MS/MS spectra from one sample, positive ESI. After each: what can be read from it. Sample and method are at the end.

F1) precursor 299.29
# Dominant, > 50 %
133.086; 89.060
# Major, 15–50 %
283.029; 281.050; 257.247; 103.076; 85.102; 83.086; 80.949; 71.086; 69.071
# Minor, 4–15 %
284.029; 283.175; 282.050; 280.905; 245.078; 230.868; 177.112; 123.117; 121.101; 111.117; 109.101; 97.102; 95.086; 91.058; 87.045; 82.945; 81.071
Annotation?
By mass alone: 97.102 C7H13+, 95.086 C7H11+, 89.060 C4H9O2+, 87.045 C4H7O2+, 85.102 C6H13+, 83.086 C6H11+, 81.071 C6H9+, 71.086 C5H11+, 69.071 C5H9+. Often a marker: 89.060 (polyethylene glycol unit); isomers are possible. RT = 138 s

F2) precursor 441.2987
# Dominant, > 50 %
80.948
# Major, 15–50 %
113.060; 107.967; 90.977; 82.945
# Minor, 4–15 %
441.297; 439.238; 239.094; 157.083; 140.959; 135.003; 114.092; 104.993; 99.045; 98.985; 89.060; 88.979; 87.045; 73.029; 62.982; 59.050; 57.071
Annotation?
By mass alone: 114.092 C6H12NO+, 113.060 C6H9O2+, 99.045 C5H7O2+, 89.060 C4H9O2+, 87.045 C4H7O2+, 73.029 C3H5O2+, 59.050 C3H7O+. RT = 138 s

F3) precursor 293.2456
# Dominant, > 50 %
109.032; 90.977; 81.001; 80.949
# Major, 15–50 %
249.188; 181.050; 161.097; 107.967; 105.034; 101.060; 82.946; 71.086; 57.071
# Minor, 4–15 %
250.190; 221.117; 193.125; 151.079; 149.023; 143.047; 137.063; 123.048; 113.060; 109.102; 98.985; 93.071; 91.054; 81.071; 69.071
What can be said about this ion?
By mass alone: 101.060 C5H9O2+, 93.071 C7H9+, 91.054 C7H7+, 81.071 C6H9+, 71.086 C5H11+, 69.071 C5H9+. RT = 139 s

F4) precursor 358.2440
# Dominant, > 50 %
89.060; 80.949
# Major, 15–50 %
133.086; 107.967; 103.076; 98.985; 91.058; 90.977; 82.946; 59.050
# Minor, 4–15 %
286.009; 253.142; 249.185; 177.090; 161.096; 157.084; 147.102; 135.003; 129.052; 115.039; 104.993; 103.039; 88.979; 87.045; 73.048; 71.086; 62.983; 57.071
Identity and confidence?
By mass alone: 115.039 C5H7O3+, 103.076 C5H11O2+, 103.039 C4H7O3+, 89.060 C4H9O2+, 87.045 C4H7O2+, 71.086 C5H11+, 59.050 C3H7O+. Often a marker: 89.060 (polyethylene glycol unit); isomers are possible. RT = 139 s

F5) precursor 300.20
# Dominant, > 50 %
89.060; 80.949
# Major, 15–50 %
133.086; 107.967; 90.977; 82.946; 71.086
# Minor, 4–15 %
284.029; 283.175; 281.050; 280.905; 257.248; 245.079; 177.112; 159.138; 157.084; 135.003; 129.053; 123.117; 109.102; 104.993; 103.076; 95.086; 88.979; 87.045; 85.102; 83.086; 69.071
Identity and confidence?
By mass alone: 109.102 C8H13+, 89.060 C4H9O2+, 87.045 C4H7O2+, 85.102 C6H13+, 83.086 C6H11+, 71.086 C5H11+, 69.071 C5H9+. Often a marker: 89.060 (polyethylene glycol unit); isomers are possible. RT = 139 s

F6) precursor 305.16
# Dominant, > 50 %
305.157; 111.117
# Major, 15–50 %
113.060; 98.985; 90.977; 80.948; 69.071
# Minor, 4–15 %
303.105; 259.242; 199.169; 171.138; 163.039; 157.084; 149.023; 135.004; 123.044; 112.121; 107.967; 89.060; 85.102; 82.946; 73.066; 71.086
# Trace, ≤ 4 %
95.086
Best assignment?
By mass alone: 113.060 C6H9O2+, 111.117 C8H15+, 85.102 C6H13+, 71.086 C5H11+, 69.071 C5H9+. RT = 140 s

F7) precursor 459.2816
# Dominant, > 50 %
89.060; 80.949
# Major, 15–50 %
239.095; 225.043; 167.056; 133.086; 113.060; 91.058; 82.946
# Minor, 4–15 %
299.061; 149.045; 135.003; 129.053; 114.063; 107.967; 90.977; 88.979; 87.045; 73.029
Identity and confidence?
By mass alone: 113.060 C6H9O2+, 89.060 C4H9O2+, 87.045 C4H7O2+, 73.029 C3H5O2+. Often a marker: 89.060 (polyethylene glycol unit); isomers are possible. RT = 141 s

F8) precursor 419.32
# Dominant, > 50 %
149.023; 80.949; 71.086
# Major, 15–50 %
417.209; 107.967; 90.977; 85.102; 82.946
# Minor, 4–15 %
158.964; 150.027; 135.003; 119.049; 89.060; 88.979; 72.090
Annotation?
By mass alone: 89.060 C4H9O2+, 85.102 C6H13+, 71.086 C5H11+. RT = 141 s

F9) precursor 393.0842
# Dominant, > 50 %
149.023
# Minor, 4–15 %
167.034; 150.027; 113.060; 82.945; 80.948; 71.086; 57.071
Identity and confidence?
By mass alone: 113.060 C6H9O2+, 71.086 C5H11+, 57.071 C4H9+. RT = 142 s

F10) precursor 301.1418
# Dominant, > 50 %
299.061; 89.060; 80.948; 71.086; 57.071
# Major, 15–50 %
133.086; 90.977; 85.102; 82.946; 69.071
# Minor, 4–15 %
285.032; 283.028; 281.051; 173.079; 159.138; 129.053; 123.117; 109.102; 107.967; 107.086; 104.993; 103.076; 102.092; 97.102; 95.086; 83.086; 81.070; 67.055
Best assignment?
By mass alone: 123.117 C9H15+, 109.102 C8H13+, 107.086 C8H11+, 103.076 C5H11O2+, 102.092 C5H12NO+, 97.102 C7H13+, 95.086 C7H11+, 89.060 C4H9O2+, 85.102 C6H13+, 83.086 C6H11+, 81.070 C6H9+, 71.086 C5H11+, 69.071 C5H9+, 67.055 C5H7+, 57.071 C4H9+. Often a marker: 89.060 (polyethylene glycol unit); isomers are possible. RT = 142 s

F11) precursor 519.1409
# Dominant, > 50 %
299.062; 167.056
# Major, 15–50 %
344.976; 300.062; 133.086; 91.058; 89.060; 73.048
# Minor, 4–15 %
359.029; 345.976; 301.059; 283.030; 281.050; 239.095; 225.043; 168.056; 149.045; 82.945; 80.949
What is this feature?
Reads as siloxane background ion. RT = 142 s

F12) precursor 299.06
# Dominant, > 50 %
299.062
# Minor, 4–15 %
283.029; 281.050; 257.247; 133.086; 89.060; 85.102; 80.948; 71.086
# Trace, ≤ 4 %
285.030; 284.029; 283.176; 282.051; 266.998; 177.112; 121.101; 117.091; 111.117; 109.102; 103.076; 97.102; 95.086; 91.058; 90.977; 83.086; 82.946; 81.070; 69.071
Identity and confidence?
By mass alone: 121.101 C9H13+, 109.102 C8H13+, 103.076 C5H11O2+, 97.102 C7H13+, 95.086 C7H11+, 89.060 C4H9O2+, 85.102 C6H13+, 83.086 C6H11+, 81.070 C6H9+, 71.086 C5H11+, 69.071 C5H9+. Often a marker: 89.060 (polyethylene glycol unit); isomers are possible. RT = 142 s

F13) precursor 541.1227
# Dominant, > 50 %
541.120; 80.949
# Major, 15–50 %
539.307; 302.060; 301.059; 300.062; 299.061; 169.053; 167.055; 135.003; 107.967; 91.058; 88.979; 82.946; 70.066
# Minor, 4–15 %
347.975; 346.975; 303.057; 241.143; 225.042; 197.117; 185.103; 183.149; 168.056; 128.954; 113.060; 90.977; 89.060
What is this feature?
By mass alone: 89.060 C4H9O2+, 70.066 C4H8N+. Often a marker: 70.066 (proline immonium); isomers are possible. RT = 143 s

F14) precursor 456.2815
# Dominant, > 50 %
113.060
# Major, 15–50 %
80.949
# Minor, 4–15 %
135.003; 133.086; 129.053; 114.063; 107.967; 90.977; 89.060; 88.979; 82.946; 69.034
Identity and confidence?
By mass alone: 113.060 C6H9O2+, 89.060 C4H9O2+. RT = 144 s

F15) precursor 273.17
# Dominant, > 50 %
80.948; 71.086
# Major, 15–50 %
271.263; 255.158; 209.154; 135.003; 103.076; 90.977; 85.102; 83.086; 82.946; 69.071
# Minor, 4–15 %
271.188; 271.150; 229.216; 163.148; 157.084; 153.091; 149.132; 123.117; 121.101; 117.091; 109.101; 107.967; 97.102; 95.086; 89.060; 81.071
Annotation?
By mass alone: 123.117 C9H15+, 121.101 C9H13+, 117.091 C6H13O2+, 109.101 C8H13+, 103.076 C5H11O2+, 97.102 C7H13+, 95.086 C7H11+, 89.060 C4H9O2+, 85.102 C6H13+, 83.086 C6H11+, 81.071 C6H9+, 71.086 C5H11+, 69.071 C5H9+. RT = 144 s

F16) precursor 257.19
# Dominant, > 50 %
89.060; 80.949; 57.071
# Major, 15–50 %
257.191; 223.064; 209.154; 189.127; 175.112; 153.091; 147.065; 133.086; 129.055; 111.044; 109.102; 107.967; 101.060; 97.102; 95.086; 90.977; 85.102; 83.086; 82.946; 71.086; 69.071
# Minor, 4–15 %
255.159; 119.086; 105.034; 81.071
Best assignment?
By mass alone: 119.086 C9H11+, 109.102 C8H13+, 97.102 C7H13+, 95.086 C7H11+, 85.102 C6H13+, 83.086 C6H11+, 81.071 C6H9+, 71.086 C5H11+, 69.071 C5H9+. RT = 144 s

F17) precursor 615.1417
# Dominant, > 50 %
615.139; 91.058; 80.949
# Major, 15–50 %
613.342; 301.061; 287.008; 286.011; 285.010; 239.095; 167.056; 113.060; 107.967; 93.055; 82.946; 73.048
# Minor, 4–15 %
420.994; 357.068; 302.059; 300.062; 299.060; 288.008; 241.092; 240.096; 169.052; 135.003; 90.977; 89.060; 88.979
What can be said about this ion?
By mass alone: 113.060 C6H9O2+, 93.055 C3H9O3+, 89.060 C4H9O2+. RT = 144 s

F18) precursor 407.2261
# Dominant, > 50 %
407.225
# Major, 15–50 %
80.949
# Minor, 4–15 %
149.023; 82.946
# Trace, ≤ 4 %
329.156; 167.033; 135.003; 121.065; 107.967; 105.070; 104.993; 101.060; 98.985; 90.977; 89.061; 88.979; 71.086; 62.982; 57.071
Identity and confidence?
By mass alone: 105.070 C8H9+, 101.060 C5H9O2+, 89.061 C4H9O2+, 71.086 C5H11+. RT = 145 s

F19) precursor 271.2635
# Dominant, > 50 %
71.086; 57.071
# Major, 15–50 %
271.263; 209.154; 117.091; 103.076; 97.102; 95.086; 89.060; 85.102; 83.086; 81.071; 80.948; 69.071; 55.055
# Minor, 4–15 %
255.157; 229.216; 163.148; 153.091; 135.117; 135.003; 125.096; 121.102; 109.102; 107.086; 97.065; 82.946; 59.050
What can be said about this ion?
By mass alone: 117.091 C6H13O2+, 103.076 C5H11O2+, 97.102 C7H13+, 89.060 C4H9O2+, 85.102 C6H13+, 83.086 C6H11+, 71.086 C5H11+, 69.071 C5H9+, 59.050 C3H7O+. Often a marker: 89.060 (polyethylene glycol unit); isomers are possible. RT = 146 s

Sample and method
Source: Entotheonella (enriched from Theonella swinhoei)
Acquired on: Q Exactive
Study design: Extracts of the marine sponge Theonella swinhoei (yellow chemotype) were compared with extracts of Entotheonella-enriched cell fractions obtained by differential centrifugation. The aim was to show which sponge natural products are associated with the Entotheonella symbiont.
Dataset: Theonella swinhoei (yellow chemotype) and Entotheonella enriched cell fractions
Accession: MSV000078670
